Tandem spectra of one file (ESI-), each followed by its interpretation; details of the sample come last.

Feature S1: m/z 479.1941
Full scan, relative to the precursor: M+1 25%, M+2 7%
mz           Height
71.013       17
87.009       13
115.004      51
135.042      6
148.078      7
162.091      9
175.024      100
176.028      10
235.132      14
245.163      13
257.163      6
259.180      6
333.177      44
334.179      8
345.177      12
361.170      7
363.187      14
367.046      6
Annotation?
Ion formula probably C24H31O10-. Retention 6.1 min. CE 15.
Peaks: 175.024 C6H7O6-; 115.004 C4H3O4-; 87.009 C3H3O3-; 71.013 C3H3O2-

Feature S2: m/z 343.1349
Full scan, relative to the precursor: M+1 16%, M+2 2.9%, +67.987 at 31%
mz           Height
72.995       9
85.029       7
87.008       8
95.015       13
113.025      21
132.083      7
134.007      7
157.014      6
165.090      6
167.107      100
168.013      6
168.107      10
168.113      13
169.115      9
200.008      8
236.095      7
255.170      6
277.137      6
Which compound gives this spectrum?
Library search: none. No formula scored well. Retention 6.5 min. CE 15.

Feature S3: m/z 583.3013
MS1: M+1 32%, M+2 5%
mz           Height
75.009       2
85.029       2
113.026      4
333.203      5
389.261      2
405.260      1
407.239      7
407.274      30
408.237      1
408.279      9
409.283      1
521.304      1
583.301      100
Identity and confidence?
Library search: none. Candidate ion formulas, none certain: C32H43N2O8- 0.27; C25H48N2O11P- 0.11. Retention 6.8 min. CE 15.

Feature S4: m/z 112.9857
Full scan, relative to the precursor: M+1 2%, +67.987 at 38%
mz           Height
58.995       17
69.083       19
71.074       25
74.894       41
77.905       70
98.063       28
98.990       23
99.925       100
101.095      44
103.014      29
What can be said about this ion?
Ion formula probably C2F3O2-. Some main peaks are unassigned, so the spectrum may be mixed. Retention 12.9 min. CE 15.

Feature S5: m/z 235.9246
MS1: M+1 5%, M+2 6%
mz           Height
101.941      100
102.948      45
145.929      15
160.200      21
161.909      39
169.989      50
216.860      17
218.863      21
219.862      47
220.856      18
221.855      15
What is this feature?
Reads as inorganic or metal-containing ion. This scan alone may not settle the call. Retention 15.0 min. CE 15.

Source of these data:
Mass spectrometer: Waters SYNAPT G2-S
